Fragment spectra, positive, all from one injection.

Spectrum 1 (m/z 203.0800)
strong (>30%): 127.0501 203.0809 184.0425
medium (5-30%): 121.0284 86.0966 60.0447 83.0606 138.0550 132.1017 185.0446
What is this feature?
Best ion formula, uncertain: C11H11N2O2+. A better scan would help confirm this. Observed at 1.1 min.
Peak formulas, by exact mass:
  60.0447 C2H6NO+
  83.0606 C4H7N2+
  121.0284 C7H5O2+ (loss of C4H6N2)
  127.0501 C5H7N2O2+ (loss of C6H4)
  138.0550 C7H8NO2+ (loss of C4H3N)
  203.0809 C11H11N2O2+ precursor

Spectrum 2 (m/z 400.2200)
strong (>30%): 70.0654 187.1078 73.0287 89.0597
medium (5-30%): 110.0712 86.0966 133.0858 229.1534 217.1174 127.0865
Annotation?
Best ion formula, uncertain: C17H30N5O6+. Observed at 1.2 min.
Peak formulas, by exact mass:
  70.0654 C4H8N+
  73.0287 C3H5O2+
  86.0966 C5H12N+
  89.0597 C4H9O2+
  110.0712 C5H8N3+
  127.0865 C6H11N2O+
  133.0858 C6H13O3+
  187.1078 C8H15N2O3+
  217.1174 C9H17N2O4+

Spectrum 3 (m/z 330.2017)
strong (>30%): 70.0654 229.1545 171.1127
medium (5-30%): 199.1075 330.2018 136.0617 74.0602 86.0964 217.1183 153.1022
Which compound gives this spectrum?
C15H28N3O5+; most likely C15H27N3O5 as [M+H]+. No structure assigned. Likely class: Carboxylic acids and derivatives. Observed at 1.1 min.
Peak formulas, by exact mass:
  70.0654 C4H8N+
  74.0602 C3H8NO+
  86.0964 C5H12N+
  153.1022 C8H13N2O+
  171.1127 C8H15N2O2+
  199.1075 C9H15N2O3+
  217.1183 C9H17N2O4+
  229.1545 C11H21N2O3+
  330.2018 C15H28N3O5+ precursor
Candidates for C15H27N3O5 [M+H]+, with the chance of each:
  Thr-Pro-Ile, CCC(C)C(NC(=O)C1CCCN1C(=O)C(N)C(C)O)C(=O)O (0.27)
  Thr-Pro-Leu, CC(C)CC(NC(=O)C1CCCN1C(=O)C(N)C(C)O)C(=O)O (0.15)
  none of these (0.58)

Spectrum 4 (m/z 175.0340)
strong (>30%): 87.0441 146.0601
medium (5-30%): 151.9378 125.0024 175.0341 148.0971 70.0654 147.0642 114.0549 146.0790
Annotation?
Likely inorganic or metal-containing ion. A better scan would help confirm this. Observed at 1.2 min.

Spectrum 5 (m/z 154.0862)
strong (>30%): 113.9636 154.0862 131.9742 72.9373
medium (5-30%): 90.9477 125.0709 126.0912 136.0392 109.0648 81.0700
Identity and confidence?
Best ion formula, uncertain: C8H12NO2+. Some main peaks are unassigned, so the spectrum may be mixed. Observed at 1.1 min.

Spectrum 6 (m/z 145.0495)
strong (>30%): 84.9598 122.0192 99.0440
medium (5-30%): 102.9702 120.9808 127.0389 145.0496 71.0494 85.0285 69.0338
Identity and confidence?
Best ion formula, uncertain: C6H9O4+. Some main peaks are unassigned, so the spectrum may be mixed. Observed at 1.2 min.

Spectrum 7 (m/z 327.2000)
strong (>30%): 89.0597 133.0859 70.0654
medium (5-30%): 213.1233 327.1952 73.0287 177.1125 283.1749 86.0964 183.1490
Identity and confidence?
Low-mass fragments fit 89.0597 C4H9O2+, 86.0964 C5H12N+, 73.0287 C3H5O2+, 70.0654 C4H8N+. Observed at 1.2 min.

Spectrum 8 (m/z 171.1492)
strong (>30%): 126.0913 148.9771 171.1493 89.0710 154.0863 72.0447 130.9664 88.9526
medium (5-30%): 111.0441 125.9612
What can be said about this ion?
The ion is C9H19N2O+. A better scan would help confirm this. Observed at 1.3 min.

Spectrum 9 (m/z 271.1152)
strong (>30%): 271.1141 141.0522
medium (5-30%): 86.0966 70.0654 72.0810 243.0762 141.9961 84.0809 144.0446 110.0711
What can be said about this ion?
Low-mass fragments fit 86.0966 C5H12N+, 84.0809 C5H10N+, 72.0810 C4H10N+, 70.0654 C4H8N+. Observed at 1.3 min.

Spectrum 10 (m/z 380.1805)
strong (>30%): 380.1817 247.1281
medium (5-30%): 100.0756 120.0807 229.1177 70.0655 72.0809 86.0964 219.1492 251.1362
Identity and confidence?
C18H26N3O6+; most likely C18H25N3O6 as [M+H]+. No structure assigned. Observed at 1.1 min.
Peak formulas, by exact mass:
  70.0655 C4H8N+
  72.0809 C4H10N+
  86.0964 C5H12N+
  100.0756 C5H10NO+
  120.0807 C8H10N+
  219.1492 C13H19N2O+
  229.1177 C10H17N2O4+
  247.1281 C10H19N2O5+
  380.1817 C18H26N3O6+ precursor

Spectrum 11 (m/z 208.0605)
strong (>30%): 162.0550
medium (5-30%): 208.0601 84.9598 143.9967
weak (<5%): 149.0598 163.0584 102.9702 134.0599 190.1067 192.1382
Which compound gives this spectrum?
C10H10NO4+; most likely C10H9NO4 as [M+H]+. No structure assigned. Observed at 1.3 min.
Peak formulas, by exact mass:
  149.0598 C9H9O2+ (loss of CHNO2)
  162.0550 C9H8NO2+ (loss of CH2O2)
  208.0601 C10H10NO4+ precursor

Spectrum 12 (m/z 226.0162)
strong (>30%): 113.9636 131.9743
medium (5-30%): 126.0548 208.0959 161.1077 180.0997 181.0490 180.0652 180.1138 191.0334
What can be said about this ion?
Likely iron adduct ion: FeC5H15N2O2Cl+. A better scan would help confirm this. Observed at 1.3 min.

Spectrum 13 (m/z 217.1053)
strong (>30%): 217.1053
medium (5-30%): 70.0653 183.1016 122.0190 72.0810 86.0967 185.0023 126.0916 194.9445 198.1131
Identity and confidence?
Best ion formula, uncertain: C9H14N4NaO+. A better scan would help confirm this. Observed at 1.2 min.

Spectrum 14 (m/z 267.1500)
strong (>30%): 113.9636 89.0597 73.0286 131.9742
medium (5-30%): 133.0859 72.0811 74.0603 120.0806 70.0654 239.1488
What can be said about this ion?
Low-mass fragments fit 120.0806 C8H10N+, 74.0603 C3H8NO+, 72.0811 C4H10N+, 70.0654 C4H8N+. Observed at 1.1 min.

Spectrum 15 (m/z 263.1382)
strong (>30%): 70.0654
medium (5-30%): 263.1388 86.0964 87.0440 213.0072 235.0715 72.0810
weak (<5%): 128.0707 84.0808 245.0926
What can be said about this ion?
C14H19N2O3+; most likely C14H18N2O3 as [M+H]+. No structure assigned. Likely class: Carboxylic acids and derivatives. Observed at 1.2 min.
Peak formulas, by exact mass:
  70.0654 C4H8N+
  72.0810 C4H10N+
  86.0964 C5H12N+
  87.0440 C4H7O2+
  128.0707 C6H10NO2+
  263.1388 C14H19N2O3+ precursor
Candidates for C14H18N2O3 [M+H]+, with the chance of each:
  Prolylyphenylalanine, O=C(O)C(Cc1ccccc1)NC(=O)C1CCCN1 (0.22)
  none of these (0.78)

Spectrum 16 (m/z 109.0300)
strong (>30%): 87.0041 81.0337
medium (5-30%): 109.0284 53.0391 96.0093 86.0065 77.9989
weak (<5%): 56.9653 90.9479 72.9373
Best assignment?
C6H5O2+; most likely C6H4O2 as [M+H]+. No structure assigned. Some main peaks are unassigned, so the spectrum may be mixed. Observed at 1.3 min.

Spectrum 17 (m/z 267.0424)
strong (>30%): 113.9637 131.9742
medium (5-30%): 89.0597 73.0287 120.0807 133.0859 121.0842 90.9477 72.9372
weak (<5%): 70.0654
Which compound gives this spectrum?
Likely iron adduct ion: FeC10H15N2O3+. Observed at 1.3 min.

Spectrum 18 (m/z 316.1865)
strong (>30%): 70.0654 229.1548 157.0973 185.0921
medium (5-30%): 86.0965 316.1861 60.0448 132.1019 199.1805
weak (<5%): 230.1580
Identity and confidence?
Tentatively Ser-Pro-Ile, CCC(C)C(NC(=O)C1CCCN1C(=O)C(N)CO)C(=O)O or a related isomer (C14H25N3O5, [M+H]+). Observed at 1.3 min.
Peak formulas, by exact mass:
  60.0448 C2H6NO+
  70.0654 C4H8N+
  86.0965 C5H12N+
  132.1019 C6H14NO2+
  157.0973 C7H13N2O2+
  185.0921 C8H13N2O3+
  199.1805 C11H23N2O+
  229.1548 C11H21N2O3+ (loss of C3H5NO2)
  316.1861 C14H26N3O5+ precursor
Candidates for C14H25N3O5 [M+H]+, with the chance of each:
  Ser-Pro-Ile, CCC(C)C(NC(=O)C1CCCN1C(=O)C(N)CO)C(=O)O (0.55)
  Ser-Pro-Leu, CC(C)CC(NC(=O)C1CCCN1C(=O)C(N)CO)C(=O)O (0.10)
  none of these (0.35)

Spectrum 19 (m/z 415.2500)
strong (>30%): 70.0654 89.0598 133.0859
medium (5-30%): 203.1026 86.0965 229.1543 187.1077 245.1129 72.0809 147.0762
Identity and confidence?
Low-mass fragments fit 147.0762 C5H11N2O3+, 89.0598 C4H9O2+, 86.0965 C5H12N+, 72.0809 C4H10N+, 70.0654 C4H8N+. Observed at 1.2 min.

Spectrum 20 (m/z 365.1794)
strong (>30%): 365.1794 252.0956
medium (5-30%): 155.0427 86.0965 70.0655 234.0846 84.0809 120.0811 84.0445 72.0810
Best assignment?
Best ion formula, uncertain: C15H26N4NaO5+. Observed at 1.3 min.
Peak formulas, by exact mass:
  70.0655 C4H8N+
  72.0810 C4H10N+
  84.0445 C4H6NO+
  84.0809 C5H10N+
  86.0965 C5H12N+
  120.0811 C8H10N+
  155.0427 C4H8N2NaO3+
  234.0846 C9H13N3NaO3+
  252.0956 C9H15N3NaO4+
  365.1794 C15H26N4NaO5+ precursor

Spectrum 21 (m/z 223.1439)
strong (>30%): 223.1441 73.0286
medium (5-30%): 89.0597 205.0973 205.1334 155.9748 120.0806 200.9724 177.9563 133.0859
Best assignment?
Best ion formula, uncertain: C12H19N2O2+. Observed at 1.1 min.
Peak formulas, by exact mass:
  73.0286 C3H5O2+
  120.0806 C8H10N+
  205.1334 C12H17N2O+ (loss of H2O)
  223.1441 C12H19N2O2+ precursor

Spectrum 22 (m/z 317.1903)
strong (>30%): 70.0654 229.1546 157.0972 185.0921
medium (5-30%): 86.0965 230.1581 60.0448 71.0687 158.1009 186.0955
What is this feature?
C14H26N3O5+; most likely C14H25N3O5 as [M+H]+. No structure assigned. The selected precursor is its M+1 isotope peak. Observed at 1.2 min.

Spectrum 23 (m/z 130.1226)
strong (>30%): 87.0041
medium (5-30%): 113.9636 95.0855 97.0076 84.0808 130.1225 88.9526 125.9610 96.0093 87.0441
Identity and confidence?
C7H16NO+; most likely C7H15NO as [M+H]+. No structure assigned. Some main peaks are unassigned, so the spectrum may be mixed. Observed at 1.2 min.

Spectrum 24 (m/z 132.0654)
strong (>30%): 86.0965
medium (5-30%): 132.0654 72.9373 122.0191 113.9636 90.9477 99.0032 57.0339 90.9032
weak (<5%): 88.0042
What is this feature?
Best ion formula, uncertain: C5H10NO3+. Some main peaks are unassigned, so the spectrum may be mixed. Observed at 1.2 min.

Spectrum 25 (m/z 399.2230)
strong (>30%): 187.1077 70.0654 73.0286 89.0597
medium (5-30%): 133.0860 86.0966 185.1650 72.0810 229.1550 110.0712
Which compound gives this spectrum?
Low-mass fragments fit 89.0597 C4H9O2+, 86.0966 C5H12N+, 73.0286 C3H5O2+, 72.0810 C4H10N+, 70.0654 C4H8N+. Candidate ion formulas, none certain: C18H31N4O6+ 0.21. Observed at 1.3 min.

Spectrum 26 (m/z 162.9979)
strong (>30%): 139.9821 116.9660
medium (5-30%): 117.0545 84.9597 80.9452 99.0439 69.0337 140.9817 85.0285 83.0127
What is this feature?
Likely inorganic or metal-containing ion. A better scan would help confirm this. Observed at 1.1 min.

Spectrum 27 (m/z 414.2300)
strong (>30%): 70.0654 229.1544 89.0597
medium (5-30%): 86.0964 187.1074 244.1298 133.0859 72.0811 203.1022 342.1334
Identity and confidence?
Low-mass fragments fit 89.0597 C4H9O2+, 86.0964 C5H12N+, 72.0811 C4H10N+, 70.0654 C4H8N+. Observed at 1.1 min.

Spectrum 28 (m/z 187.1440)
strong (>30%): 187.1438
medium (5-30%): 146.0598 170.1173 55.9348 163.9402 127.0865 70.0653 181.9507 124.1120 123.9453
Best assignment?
The ion is C9H19N2O2+. A better scan would help confirm this. Observed at 1.2 min.

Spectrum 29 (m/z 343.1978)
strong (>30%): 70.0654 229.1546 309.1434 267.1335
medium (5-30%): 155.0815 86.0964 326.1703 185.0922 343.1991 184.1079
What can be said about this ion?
Tentatively Asn-Pro-Ile, CCC(C)C(NC(=O)C1CCCN1C(=O)C(N)CC(N)=O)C(=O)O or a related isomer (C15H26N4O5, [M+H]+). Observed at 1.3 min.
Peak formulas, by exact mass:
  70.0654 C4H8N+
  86.0964 C5H12N+
  155.0815 C7H11N2O2+
  184.1079 C8H14N3O2+
  185.0922 C8H13N2O3+
  229.1546 C11H21N2O3+
  267.1335 C13H19N2O4+ (loss of C2H8N2O)
  326.1703 C15H24N3O5+ (loss of NH3)
  343.1991 C15H27N4O5+ precursor
Candidates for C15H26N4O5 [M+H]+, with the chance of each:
  Asn-Pro-Ile, CCC(C)C(NC(=O)C1CCCN1C(=O)C(N)CC(N)=O)C(=O)O (0.14)
  Asn-Pro-Leu, CC(C)CC(NC(=O)C1CCCN1C(=O)C(N)CC(N)=O)C(=O)O (0.08)
  none of these (0.78)

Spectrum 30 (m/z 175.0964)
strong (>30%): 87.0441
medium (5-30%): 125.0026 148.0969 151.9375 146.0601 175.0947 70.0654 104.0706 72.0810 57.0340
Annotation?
Low-mass fragments fit 104.0706 C4H10NO2+, 87.0441 C4H7O2+, 72.0810 C4H10N+, 70.0654 C4H8N+, 57.0340 C3H5O+. Observed at 1.3 min.

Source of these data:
Source given for the study: environmental samples
Acquired on: Q Exactive
Preparation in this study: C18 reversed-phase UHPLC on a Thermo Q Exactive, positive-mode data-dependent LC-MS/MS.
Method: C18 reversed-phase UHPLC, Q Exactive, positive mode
Dataset: EMP 500 Metabolomics
